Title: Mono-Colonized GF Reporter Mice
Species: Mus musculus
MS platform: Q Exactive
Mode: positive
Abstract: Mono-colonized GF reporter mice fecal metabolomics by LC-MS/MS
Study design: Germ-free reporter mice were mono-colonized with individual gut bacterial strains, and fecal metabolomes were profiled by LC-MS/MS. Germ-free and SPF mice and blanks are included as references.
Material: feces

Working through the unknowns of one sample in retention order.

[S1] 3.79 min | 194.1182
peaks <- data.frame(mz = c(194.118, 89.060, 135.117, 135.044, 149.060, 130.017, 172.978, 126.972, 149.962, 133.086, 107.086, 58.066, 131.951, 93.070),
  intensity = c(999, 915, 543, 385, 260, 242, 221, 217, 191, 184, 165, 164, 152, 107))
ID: Tentative composition C11H16NO2+. This scan alone may not settle the call.
Possible structures (probability): (3-carboxyphenyl)methyl-trimethylazanium, C[N+](C)(C)Cc1cccc(C(=O)O)c1 as [M]+ 0.24; (4-carboxyphenyl)methyl-trimethylazanium, C[N+](C)(C)Cc1ccc(C(=O)O)cc1 as [M]+ 0.13; 1,3-Benzodioxolylbutanamine, CCC(N)Cc1ccc2c(c1)OCO2 as [M+H]+ 0.05; not listed 0.58

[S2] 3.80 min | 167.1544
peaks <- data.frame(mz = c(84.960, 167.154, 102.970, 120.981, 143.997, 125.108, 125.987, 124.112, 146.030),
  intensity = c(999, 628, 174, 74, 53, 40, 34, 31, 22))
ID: Tentative composition C10H19N2+. This spectrum alone may not be enough to confirm it. Some main peaks are unassigned, so the spectrum may be mixed.

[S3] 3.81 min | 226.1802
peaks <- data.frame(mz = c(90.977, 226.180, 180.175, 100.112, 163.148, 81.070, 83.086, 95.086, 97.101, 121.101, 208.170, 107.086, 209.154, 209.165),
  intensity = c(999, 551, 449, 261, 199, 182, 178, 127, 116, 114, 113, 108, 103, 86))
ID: Tentative composition C13H24NO2+.

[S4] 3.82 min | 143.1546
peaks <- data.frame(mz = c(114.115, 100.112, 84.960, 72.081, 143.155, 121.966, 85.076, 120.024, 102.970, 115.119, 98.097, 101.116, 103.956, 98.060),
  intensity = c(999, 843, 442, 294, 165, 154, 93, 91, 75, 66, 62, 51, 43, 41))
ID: Peaks explained: 100.112 C6H14N+, 72.081 C4H10N+. Likely formula C8H18N2 ([M+H]+, ion C8H19N2+).

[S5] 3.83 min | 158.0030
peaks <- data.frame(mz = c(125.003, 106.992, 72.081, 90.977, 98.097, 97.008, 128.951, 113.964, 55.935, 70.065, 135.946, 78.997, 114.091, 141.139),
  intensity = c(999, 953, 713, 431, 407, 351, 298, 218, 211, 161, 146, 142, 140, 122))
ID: Not annotated.

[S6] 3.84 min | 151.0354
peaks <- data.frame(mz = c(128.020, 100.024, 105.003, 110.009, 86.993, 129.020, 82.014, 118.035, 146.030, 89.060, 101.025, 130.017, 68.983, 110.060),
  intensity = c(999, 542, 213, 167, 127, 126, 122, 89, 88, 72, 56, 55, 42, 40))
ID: Probably not a sample metabolite as such: magnesium adduct ion, MgC5H7N2O2+.

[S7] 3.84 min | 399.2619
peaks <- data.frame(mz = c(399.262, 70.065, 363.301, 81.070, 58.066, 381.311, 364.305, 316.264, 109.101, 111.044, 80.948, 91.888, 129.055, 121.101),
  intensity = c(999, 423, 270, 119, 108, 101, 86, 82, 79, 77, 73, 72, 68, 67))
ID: Tentative composition C22H36N2NaO3+. Another ion of the same compound would help confirm this.

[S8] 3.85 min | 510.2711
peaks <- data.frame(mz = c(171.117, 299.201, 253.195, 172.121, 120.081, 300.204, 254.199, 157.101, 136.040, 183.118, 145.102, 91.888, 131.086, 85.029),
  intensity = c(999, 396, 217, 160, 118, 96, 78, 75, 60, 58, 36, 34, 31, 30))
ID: Peaks explained: 299.201 C20H27O2+, 253.195 C19H25+, 183.118 C14H15+, 171.117 C13H15+, 157.101 C12H13+. Tentative composition C26H40NO9+.

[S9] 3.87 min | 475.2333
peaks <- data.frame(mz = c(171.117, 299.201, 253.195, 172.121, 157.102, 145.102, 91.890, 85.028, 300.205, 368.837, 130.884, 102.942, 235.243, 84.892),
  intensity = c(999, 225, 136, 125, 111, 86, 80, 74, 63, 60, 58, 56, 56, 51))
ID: Assigned ions: 299.201 C20H27O2+, 253.195 C19H25+, 171.117 C13H15+, 157.102 C12H13+, 145.102 C11H13+, 85.028 C4H5O2+. Likely formula C26H34O8 ([M+H]+, ion C26H35O8+).

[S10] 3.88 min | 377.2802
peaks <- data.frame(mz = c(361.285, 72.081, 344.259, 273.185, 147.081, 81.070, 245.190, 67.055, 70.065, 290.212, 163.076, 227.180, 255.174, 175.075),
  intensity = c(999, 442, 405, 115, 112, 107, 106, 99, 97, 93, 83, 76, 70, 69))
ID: Composition C22H37N2O3+; not identified further.

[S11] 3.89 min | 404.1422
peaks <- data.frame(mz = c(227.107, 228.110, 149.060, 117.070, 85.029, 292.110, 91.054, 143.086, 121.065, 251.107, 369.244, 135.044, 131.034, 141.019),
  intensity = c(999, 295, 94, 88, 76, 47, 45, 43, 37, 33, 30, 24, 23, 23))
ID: Tentative composition C21H23O8+. The selected precursor is its M+1 isotope peak.

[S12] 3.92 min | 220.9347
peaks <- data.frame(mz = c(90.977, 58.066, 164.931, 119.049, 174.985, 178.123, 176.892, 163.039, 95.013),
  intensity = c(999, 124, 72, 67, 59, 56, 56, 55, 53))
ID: Likely inorganic or metal-containing ion. This scan alone may not settle the call.

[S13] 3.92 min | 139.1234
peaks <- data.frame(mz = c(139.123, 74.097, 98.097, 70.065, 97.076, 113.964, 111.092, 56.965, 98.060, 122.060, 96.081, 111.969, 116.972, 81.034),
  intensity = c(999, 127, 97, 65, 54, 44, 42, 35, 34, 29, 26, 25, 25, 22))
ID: Tentative composition C8H15N2+. This scan alone may not settle the call.

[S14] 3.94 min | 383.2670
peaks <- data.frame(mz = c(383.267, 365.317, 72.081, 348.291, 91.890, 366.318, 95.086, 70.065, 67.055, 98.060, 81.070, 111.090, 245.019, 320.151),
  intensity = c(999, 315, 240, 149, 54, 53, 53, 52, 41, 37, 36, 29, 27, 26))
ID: Composition C22H36N2NaO2+; not identified further. Another ion of the same compound would help confirm this.

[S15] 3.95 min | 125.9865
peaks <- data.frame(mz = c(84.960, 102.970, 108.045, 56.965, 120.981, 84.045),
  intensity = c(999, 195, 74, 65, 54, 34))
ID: Probably not a sample metabolite as such: calcium adduct ion, CaC3H4NO2+.

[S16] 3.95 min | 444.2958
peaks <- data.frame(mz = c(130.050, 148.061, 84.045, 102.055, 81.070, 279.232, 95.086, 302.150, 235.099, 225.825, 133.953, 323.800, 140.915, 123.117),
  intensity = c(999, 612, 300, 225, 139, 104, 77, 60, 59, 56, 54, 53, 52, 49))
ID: Peaks explained: 148.061 C5H10NO4+, 130.050 C5H8NO3+, 102.055 C4H8NO2+, 84.045 C4H6NO+. [M+H]+ of C23H41NO7; a weak lead is 2-(17-carboxyheptadecanoylamino)pentanedioic acid, O=C(O)CCCCCCCCCCCCCCCCC(=O)NC(CCC(=O)O)C(=O)O or something close to it.
Possible structures for C23H41NO7 [M+H]+ (probability): 2-(17-carboxyheptadecanoylamino)pentanedioic acid, O=C(O)CCCCCCCCCCCCCCCCC(=O)NC(CCC(=O)O)C(=O)O 0.17; O=C(O)CCC(NC(=O)CCCCCCCC1OC1CCCCCCCCO)C(=O)O (in silico) 0.05; CCCCCCC(O)CC1OC1CCCCCCCC(=O)NC(CCC(=O)O)C(=O)O (in silico) 0.04; not listed 0.74

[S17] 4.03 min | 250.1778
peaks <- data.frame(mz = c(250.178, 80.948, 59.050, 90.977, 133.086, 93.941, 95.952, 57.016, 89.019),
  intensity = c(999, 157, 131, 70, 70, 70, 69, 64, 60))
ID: Composition C13H25NNaO2+; not identified further. Another ion of the same compound would help confirm this.

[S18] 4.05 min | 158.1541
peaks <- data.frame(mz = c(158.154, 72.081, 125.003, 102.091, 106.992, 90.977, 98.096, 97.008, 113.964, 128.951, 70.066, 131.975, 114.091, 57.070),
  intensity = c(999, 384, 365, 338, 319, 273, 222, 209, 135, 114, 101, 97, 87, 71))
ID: Composition C9H20NO+; not identified further.

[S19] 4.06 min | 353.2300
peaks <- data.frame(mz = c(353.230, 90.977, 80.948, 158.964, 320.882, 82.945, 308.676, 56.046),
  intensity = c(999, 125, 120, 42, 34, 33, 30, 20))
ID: Tentative composition C18H34NaO5+. This scan alone may not settle the call.

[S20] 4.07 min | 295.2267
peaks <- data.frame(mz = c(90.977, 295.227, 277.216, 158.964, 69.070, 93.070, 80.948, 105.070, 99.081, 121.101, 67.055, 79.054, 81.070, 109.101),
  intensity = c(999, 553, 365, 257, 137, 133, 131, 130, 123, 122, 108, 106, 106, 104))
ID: Fragment formulas: 277.216 C18H29O2+, 121.101 C9H13+, 105.070 C8H9+, 99.081 C6H11O+, 93.070 C7H9+, 69.070 C5H9+. Likely formula C18H30O3 ([M+H]+, ion C18H31O3+).

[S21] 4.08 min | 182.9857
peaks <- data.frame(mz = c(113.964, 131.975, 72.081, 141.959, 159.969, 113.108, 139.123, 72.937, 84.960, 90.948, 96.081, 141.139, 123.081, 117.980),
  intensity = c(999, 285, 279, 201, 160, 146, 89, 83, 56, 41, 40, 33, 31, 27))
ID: Likely inorganic or metal-containing ion.

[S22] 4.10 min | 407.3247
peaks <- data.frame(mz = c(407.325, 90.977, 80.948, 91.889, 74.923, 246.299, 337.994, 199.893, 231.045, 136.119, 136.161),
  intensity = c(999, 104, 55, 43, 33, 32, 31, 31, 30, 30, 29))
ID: Composition C22H44N2NaO3+; not identified further. Another ion of the same compound would help confirm this.

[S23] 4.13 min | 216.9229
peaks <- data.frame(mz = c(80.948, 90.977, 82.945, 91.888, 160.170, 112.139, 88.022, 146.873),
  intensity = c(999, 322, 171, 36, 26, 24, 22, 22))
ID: Probably not a sample metabolite as such: salt cluster ion, C2O2ClF3Na3+.

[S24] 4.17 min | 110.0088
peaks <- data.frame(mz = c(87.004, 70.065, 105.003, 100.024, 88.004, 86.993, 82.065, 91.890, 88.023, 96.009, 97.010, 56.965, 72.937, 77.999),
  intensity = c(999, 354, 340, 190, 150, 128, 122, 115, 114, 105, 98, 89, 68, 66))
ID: Probably not a sample metabolite as such: magnesium adduct ion, MgC3H4NO2+.

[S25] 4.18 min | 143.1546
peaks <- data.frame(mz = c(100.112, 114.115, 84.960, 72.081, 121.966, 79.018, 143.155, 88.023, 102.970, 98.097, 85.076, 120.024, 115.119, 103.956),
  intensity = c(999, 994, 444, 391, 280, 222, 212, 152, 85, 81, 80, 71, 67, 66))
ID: Assigned ions: 100.112 C6H14N+, 98.097 C6H12N+, 85.076 C4H9N2+, 72.081 C4H10N+. Likely formula C8H18N2 ([M+H]+, ion C8H19N2+).

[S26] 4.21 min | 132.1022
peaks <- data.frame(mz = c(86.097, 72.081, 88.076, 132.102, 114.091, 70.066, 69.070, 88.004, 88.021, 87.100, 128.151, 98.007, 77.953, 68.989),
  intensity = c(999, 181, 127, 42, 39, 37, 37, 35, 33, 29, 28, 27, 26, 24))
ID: Main product ions: 88.076 C4H10NO+, 86.097 C5H12N+, 72.081 C4H10N+. [M+H]+ of C6H13NO2; a weak lead is Leucine, CC(C)CC(N)C(=O)O or something close to it.
Possible structures for C6H13NO2 [M+H]+ (probability): Leucine, CC(C)CC(N)C(=O)O 0.69; Isoleucine, CCC(C)C(N)C(=O)O 0.05; not listed 0.26

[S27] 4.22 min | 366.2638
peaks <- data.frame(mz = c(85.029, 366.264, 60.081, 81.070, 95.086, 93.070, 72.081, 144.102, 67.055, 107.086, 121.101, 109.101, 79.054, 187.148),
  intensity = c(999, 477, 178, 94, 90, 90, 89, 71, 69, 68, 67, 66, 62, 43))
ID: Main product ions: 85.029 C4H5O2+, 81.070 C6H9+, 60.081 C3H10N+. A weak lead: CAR 14:3, C21H35NO4, [M+H]+.

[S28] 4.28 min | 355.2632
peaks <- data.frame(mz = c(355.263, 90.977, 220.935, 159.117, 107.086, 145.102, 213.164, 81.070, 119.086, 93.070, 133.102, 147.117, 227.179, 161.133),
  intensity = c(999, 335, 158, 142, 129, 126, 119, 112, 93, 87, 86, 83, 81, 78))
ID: Fragment formulas: 213.164 C16H21+, 159.117 C12H15+, 145.102 C11H13+, 119.086 C9H11+, 107.086 C8H11+, 81.070 C6H9+. Likely formula C24H38O4 ([M+H-2H2O]+, ion C24H35O2+). Class: Steroids and steroid derivatives.
Possible structures for C24H38O4 [M+H-2H2O]+ (probability): Apocholic acid, CC(CCC(=O)O)C1CCC2=C3CCC4CC(O)CCC4(C)C3CC(O)C21C 0.25; CC(CCC(=O)O)C1CCC2C3C(O)CC4CCC=CC4(C)C3CC(O)C12C 0.11; not listed 0.64

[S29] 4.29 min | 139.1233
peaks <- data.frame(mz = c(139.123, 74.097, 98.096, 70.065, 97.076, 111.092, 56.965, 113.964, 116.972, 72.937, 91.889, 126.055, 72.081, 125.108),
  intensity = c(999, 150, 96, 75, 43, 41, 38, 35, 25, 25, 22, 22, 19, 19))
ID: Tentative composition C8H15N2+. This spectrum alone may not be enough to confirm it.
